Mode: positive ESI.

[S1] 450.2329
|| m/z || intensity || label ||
|| 111.046 || 11 || C6H7O2+ ||
|| 129.056 || 6 || C6H9O3+ ||
|| 136.063 || 5 ||  ||
|| 155.070 || 100 ||  ||
|| 156.076 || 9 ||  ||
|| 173.081 || 24 || C8H13O4+ ||
|| 217.107 || 21 || C10H17O5+ ||
|| 389.180 || 11 || C18H29O9+ ||
|| 433.206 || 95 || C20H33O10+ ||
|| 434.210 || 26 ||  ||
Interpretation: [M+NH4]+ of C20H32O10, probably 1,4,7,14,17,20-hexaoxacyclohexacosane-8,13,21,26-tetrone, O=C1CCCCC(=O)OCCOCCOC(=O)CCCCC(=O)OCCOCCO1. Class: Carboxylic acids and derivatives. Elutes at 29 s.
Candidates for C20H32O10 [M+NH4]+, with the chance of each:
- 1,4,7,14,17,20-hexaoxacyclohexacosane-8,13,21,26-tetrone, O=C1CCCCC(=O)OCCOCCOC(=O)CCCCC(=O)OCCOCCO1 74%
- other 26%

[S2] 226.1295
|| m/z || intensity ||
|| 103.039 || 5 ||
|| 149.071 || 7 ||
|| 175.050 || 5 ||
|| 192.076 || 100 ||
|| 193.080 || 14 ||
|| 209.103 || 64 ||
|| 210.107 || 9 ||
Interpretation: Best ion formula, uncertain: C9H16N5O2+. Some main peaks are unassigned, so the spectrum may be mixed. Elutes at 29 s.

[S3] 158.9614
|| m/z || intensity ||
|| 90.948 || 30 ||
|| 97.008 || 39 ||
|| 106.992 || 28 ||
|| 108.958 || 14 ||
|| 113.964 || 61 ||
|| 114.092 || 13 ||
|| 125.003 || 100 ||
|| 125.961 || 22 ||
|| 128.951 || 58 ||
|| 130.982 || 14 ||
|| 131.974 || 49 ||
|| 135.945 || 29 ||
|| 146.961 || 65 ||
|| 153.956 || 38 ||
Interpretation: Reads as inorganic or metal-containing ion. Elutes at 30 s.

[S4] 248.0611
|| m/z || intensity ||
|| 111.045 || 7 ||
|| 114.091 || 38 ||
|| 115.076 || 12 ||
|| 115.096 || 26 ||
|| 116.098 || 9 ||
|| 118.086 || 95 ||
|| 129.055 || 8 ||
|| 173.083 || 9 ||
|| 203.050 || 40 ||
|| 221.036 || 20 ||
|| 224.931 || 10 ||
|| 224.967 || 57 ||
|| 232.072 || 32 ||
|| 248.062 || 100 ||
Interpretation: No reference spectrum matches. No formula scored well. Low-mass fragments fit 118.086 C5H12NO2+. Elutes at 30 s.

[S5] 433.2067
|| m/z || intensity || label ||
|| 83.050 || 7 || C5H7O+ ||
|| 111.044 || 13 || C6H7O2+ ||
|| 127.075 || 4 || C7H11O2+ ||
|| 129.055 || 6 || C6H9O3+ ||
|| 155.070 || 100 ||  ||
|| 156.073 || 11 ||  ||
|| 173.081 || 22 || C8H13O4+ ||
|| 217.107 || 15 || C10H17O5+ ||
|| 389.180 || 9 || C18H29O9+ ||
|| 433.206 || 39 || precursor ||
Interpretation: [M+H]+ of C20H32O10; best candidate, uncertain: 1,4,7,14,17,20-hexaoxacyclohexacosane-8,13,21,26-tetrone, O=C1CCCCC(=O)OCCOCCOC(=O)CCCCC(=O)OCCOCCO1. Class: Carboxylic acids and derivatives. Elutes at 31 s.
Candidates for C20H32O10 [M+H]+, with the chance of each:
- 1,4,7,14,17,20-hexaoxacyclohexacosane-8,13,21,26-tetrone, O=C1CCCCC(=O)OCCOCCOC(=O)CCCCC(=O)OCCOCCO1 67%
- other 33%

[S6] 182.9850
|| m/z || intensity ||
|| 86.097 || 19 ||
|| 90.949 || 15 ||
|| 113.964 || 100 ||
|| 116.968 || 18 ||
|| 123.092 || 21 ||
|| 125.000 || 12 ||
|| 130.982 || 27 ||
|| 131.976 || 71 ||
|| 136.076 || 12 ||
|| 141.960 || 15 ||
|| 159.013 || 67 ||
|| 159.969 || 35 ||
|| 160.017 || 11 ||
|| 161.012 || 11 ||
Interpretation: Reads as inorganic or metal-containing ion. Elutes at 31 s.

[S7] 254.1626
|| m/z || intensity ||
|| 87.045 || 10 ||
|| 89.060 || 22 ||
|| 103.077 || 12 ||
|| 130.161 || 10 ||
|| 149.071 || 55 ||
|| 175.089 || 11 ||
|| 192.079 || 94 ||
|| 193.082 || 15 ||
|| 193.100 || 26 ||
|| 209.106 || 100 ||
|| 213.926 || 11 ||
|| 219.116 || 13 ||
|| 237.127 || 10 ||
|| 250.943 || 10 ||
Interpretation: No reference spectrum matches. No formula scored well. Mass differences fit C2H7N to 209.106. Low-mass fragments fit 130.161 C8H20N+, 103.077 C5H11O2+, 89.060 C4H9O2+. Possible markers: 89.060 (polyethylene glycol unit). Elutes at 31 s.

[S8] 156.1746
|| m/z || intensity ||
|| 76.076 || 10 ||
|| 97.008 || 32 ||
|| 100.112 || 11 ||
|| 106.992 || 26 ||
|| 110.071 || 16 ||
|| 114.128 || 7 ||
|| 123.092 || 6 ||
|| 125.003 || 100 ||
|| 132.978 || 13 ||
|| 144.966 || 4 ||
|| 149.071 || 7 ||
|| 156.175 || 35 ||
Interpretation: Ion formula C10H22N+; adduct and structure open. Some main peaks are unassigned, so the spectrum may be mixed. Elutes at 32 s.

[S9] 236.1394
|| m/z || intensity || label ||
|| 87.045 || 5 || C4H7O2+ ||
|| 88.076 || 100 || C4H10NO+ ||
|| 149.071 || 47 || C8H9N2O+ ||
|| 155.072 || 7 ||  ||
|| 176.084 || 30 ||  ||
|| 183.915 || 4 ||  ||
|| 193.110 || 17 ||  ||
|| 201.923 || 7 ||  ||
|| 203.941 || 8 ||  ||
|| 207.136 || 44 ||  ||
|| 208.143 || 6 || C11H18N3O+ ||
|| 213.923 || 30 ||  ||
|| 231.937 || 5 ||  ||
|| 236.141 || 12 || precursor ||
Interpretation: Ion C12H18N3O2+, likely [M+H]+ of C12H17N3O2; structure open. A better scan would help confirm this. Elutes at 32 s.
Candidates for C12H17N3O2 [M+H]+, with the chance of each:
- N-(3-amino-4-methylphenyl)morpholine-4-carboxamide, Cc1ccc(NC(=O)N2CCOCC2)cc1N 21%
- N-(5-amino-2-methylphenyl)morpholine-4-carboxamide, Cc1ccc(N)cc1NC(=O)N1CCOCC1 4%
- other 75%

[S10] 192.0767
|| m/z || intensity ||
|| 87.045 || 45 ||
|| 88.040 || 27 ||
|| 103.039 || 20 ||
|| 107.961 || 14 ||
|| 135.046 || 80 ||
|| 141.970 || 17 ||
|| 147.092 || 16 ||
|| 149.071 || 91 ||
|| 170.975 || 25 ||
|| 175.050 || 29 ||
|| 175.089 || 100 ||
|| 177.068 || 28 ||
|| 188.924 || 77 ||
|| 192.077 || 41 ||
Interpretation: Ion C9H10N3O2+, likely [M+H]+ of C9H9N3O2; structure open. Elutes at 33 s.

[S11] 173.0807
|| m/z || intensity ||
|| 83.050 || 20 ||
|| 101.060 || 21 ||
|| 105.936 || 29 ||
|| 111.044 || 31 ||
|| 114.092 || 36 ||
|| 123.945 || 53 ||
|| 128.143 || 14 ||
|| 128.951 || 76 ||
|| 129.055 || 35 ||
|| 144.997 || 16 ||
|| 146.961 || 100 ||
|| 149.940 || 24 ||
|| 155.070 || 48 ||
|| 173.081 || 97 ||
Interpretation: Ion formula C8H13O4+; adduct and structure open. A better scan would help confirm this. Some main peaks are unassigned, so the spectrum may be mixed. Elutes at 34 s.

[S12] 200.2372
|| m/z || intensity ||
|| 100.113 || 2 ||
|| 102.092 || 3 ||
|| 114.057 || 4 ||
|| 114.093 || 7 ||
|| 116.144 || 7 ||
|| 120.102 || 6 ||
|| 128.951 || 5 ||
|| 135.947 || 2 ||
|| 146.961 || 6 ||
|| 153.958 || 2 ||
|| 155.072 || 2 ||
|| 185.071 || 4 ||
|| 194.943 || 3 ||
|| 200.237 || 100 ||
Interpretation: Best ion formula, uncertain: C13H30N+. Elutes at 34 s.

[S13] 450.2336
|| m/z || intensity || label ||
|| 83.051 || 4 || C5H7O+ ||
|| 111.044 || 11 || C6H7O2+ ||
|| 129.056 || 5 || C6H9O3+ ||
|| 155.070 || 100 ||  ||
|| 156.074 || 9 ||  ||
|| 173.081 || 23 || C8H13O4+ ||
|| 217.107 || 18 || C10H17O5+ ||
|| 389.181 || 11 || C18H29O9+ ||
|| 433.206 || 84 || C20H33O10+ ||
|| 434.208 || 22 ||  ||
Interpretation: [M+NH4]+ of C20H32O10, probably 1,4,7,14,17,20-hexaoxacyclohexacosane-8,13,21,26-tetrone, O=C1CCCCC(=O)OCCOCCOC(=O)CCCCC(=O)OCCOCCO1. Class: Carboxylic acids and derivatives. Elutes at 34 s.
Candidates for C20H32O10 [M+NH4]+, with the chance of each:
- 1,4,7,14,17,20-hexaoxacyclohexacosane-8,13,21,26-tetrone, O=C1CCCCC(=O)OCCOCCOC(=O)CCCCC(=O)OCCOCCO1 74%
- other 26%

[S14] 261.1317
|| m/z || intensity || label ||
|| 83.050 || 5 || C5H7O+ ||
|| 111.046 || 7 || C6H7O2+ ||
|| 114.092 || 13 ||  ||
|| 127.077 || 2 || C7H11O2+ ||
|| 129.055 || 4 || C6H9O3+ ||
|| 132.102 || 22 ||  ||
|| 149.025 || 17 ||  ||
|| 155.070 || 41 ||  ||
|| 156.076 || 5 ||  ||
|| 158.120 || 6 ||  ||
|| 173.081 || 17 || C8H13O4+ ||
|| 217.109 || 2 ||  ||
|| 229.072 || 4 ||  ||
|| 261.131 || 100 || precursor ||
Interpretation: Tentatively pentaethylene glycol, OCCOCCOCCOCCOCCO or a related isomer (C10H22O6, [M+Na]+). Another ion of the same compound would help confirm this. Elutes at 36 s.

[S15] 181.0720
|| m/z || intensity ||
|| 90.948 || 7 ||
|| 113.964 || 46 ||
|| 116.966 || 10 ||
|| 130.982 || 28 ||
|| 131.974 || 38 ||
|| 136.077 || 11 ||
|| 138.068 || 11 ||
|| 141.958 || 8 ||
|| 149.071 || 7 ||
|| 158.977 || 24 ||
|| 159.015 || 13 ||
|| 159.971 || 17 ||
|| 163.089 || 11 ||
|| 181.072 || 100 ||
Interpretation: Ion C7H9N4O2+, likely [M+H]+ of C7H8N4O2; structure open. Some main peaks are unassigned, so the spectrum may be mixed. Elutes at 37 s.

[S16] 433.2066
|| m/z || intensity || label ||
|| 83.050 || 6 || C5H7O+ ||
|| 111.044 || 13 || C6H7O2+ ||
|| 127.075 || 4 || C7H11O2+ ||
|| 129.055 || 6 || C6H9O3+ ||
|| 155.070 || 100 ||  ||
|| 156.073 || 11 ||  ||
|| 173.081 || 21 || C8H13O4+ ||
|| 217.107 || 16 || C10H17O5+ ||
|| 389.180 || 10 || C18H29O9+ ||
|| 433.206 || 43 || precursor ||
Interpretation: [M+H]+ of C20H32O10; best candidate, uncertain: 1,4,7,14,17,20-hexaoxacyclohexacosane-8,13,21,26-tetrone, O=C1CCCCC(=O)OCCOCCOC(=O)CCCCC(=O)OCCOCCO1. Class: Carboxylic acids and derivatives. Elutes at 37 s.
Candidates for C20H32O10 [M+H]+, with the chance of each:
- 1,4,7,14,17,20-hexaoxacyclohexacosane-8,13,21,26-tetrone, O=C1CCCCC(=O)OCCOCCOC(=O)CCCCC(=O)OCCOCCO1 67%
- other 33%

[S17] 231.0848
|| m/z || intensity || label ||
|| 85.029 || 13 || C4H5O2+ ||
|| 86.060 || 4 || C4H8NO+ ||
|| 116.107 || 1 ||  ||
|| 173.081 || 3 ||  ||
|| 188.079 || 1 || C8H11N3NaO+ ||
|| 208.962 || 1 ||  ||
|| 214.058 || 9 || C9H9N3NaO2+ ||
|| 215.062 || 1 ||  ||
|| 231.085 || 100 || precursor ||
Interpretation: Ion C9H12N4NaO2+, likely [M+Na]+ of C9H12N4O2; structure open. A better scan would help confirm this. Elutes at 39 s.

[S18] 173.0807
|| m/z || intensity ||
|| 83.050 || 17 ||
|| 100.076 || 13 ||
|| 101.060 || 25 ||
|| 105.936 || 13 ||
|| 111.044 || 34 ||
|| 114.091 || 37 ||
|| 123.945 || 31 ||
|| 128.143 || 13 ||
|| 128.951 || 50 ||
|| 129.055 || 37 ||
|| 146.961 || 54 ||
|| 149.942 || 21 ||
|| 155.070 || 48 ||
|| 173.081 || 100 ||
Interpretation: Ion formula C8H13O4+; adduct and structure open. May be an in-source fragment. Elutes at 40 s.

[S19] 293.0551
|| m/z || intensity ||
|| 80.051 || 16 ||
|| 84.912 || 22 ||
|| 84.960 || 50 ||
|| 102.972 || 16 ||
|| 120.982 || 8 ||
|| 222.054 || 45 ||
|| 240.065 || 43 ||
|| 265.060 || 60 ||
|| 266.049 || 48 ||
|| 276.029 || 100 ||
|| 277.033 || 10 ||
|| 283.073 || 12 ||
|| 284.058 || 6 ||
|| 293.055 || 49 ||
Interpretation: Reads as iron adduct ion (FeC10H18N2O3Na+). Elutes at 40 s.

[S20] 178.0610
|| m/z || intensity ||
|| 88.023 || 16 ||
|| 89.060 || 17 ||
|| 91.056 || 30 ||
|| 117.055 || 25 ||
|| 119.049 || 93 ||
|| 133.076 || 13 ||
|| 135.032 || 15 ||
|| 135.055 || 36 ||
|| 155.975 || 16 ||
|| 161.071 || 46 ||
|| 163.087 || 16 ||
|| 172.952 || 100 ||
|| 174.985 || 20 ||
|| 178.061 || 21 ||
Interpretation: Ion formula C8H8N3O2+; adduct and structure open. Elutes at 40 s.

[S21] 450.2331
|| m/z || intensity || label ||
|| 111.046 || 10 || C6H7O2+ ||
|| 129.056 || 6 ||  ||
|| 155.070 || 100 ||  ||
|| 156.076 || 9 ||  ||
|| 173.081 || 26 || C8H13O4+ ||
|| 217.107 || 19 || C10H17O5+ ||
|| 389.180 || 10 || C18H29O9+ ||
|| 433.206 || 97 || C20H33O10+ ||
|| 434.210 || 29 ||  ||
Interpretation: [M+NH4]+ of C20H32O10, probably 1,4,7,14,17,20-hexaoxacyclohexacosane-8,13,21,26-tetrone, O=C1CCCCC(=O)OCCOCCOC(=O)CCCCC(=O)OCCOCCO1. Class: Carboxylic acids and derivatives. Elutes at 41 s.
Candidates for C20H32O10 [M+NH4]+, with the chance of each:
- 1,4,7,14,17,20-hexaoxacyclohexacosane-8,13,21,26-tetrone, O=C1CCCCC(=O)OCCOCCOC(=O)CCCCC(=O)OCCOCCO1 74%
- other 26%

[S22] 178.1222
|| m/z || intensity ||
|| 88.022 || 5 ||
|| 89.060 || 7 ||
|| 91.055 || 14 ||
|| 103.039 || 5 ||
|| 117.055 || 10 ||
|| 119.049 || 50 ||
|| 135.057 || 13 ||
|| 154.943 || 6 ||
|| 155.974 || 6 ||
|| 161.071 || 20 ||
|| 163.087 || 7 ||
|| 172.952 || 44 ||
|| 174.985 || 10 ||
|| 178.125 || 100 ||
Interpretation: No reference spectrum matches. No formula scored well. Mass differences fit C3H9N to 119.049. Low-mass fragments fit 91.055 C7H7+. Possible markers: 91.055 (benzyl or tropylium). Elutes at 41 s.

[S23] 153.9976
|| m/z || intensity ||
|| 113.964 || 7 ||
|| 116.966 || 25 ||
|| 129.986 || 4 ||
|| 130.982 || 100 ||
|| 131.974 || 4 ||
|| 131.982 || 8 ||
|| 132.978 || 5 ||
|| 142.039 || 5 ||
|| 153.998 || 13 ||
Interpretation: Reads as inorganic or metal-containing ion. Elutes at 41 s.

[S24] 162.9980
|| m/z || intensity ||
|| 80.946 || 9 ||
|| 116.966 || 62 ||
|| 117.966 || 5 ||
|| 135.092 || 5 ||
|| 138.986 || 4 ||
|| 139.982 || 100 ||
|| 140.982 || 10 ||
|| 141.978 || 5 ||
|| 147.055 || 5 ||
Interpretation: Reads as inorganic or metal-containing ion. Elutes at 41 s.

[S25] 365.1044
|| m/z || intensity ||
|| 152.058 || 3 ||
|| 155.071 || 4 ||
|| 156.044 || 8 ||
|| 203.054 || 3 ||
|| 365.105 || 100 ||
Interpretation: Best ion formula, uncertain: C12H22NaO11+. A better scan would help confirm this. Elutes at 42 s.

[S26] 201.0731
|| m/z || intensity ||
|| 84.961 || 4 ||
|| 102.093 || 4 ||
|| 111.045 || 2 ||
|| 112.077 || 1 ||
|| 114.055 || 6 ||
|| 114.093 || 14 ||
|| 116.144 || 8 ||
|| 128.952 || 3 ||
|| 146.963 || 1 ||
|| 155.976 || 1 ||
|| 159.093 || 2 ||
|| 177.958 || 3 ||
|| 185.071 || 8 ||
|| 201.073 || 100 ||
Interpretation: Best ion formula, uncertain: C7H14NaO5+. This spectrum alone may not be enough to confirm it. Elutes at 42 s.

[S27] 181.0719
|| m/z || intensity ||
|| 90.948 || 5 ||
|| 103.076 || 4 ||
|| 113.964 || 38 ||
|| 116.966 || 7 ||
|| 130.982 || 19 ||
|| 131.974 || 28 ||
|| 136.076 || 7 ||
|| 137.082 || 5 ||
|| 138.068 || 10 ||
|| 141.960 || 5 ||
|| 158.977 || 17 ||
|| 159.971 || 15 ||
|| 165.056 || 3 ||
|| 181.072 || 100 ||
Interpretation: Ion C7H9N4O2+, likely [M+H]+ of C7H8N4O2; structure open. Some main peaks are unassigned, so the spectrum may be mixed. Elutes at 43 s.

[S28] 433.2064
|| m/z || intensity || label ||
|| 83.050 || 6 || C5H7O+ ||
|| 111.044 || 12 || C6H7O2+ ||
|| 127.075 || 4 || C7H11O2+ ||
|| 129.055 || 7 || C6H9O3+ ||
|| 155.070 || 100 ||  ||
|| 156.073 || 10 ||  ||
|| 173.081 || 23 || C8H13O4+ ||
|| 217.107 || 17 || C10H17O5+ ||
|| 389.180 || 9 || C18H29O9+ ||
|| 433.206 || 43 || precursor ||
Interpretation: [M+H]+ of C20H32O10; best candidate, uncertain: 1,4,7,14,17,20-hexaoxacyclohexacosane-8,13,21,26-tetrone, O=C1CCCCC(=O)OCCOCCOC(=O)CCCCC(=O)OCCOCCO1. Class: Carboxylic acids and derivatives. Elutes at 43 s.
Candidates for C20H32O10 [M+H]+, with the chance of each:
- 1,4,7,14,17,20-hexaoxacyclohexacosane-8,13,21,26-tetrone, O=C1CCCCC(=O)OCCOCCOC(=O)CCCCC(=O)OCCOCCO1 67%
- other 33%

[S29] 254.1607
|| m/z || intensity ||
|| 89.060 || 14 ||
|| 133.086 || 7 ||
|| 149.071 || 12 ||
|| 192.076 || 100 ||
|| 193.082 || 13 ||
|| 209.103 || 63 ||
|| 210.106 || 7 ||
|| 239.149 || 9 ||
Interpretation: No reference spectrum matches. No formula scored well. Mass differences fit C2H7N to 209.103. Low-mass fragments fit 89.060 C4H9O2+. Elutes at 43 s.

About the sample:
Sample origin: Homo sapiens
MS platform: Q Exactive
Preparation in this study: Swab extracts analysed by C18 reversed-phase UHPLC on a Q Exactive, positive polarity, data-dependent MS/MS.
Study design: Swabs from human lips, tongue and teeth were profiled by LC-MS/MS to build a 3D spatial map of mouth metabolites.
Material: mouth swab
Method: C18 RP-UHPLC, Q Exactive, positive mode
Title: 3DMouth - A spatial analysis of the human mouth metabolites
Tags: Human, Swab, Mouth, Teeth
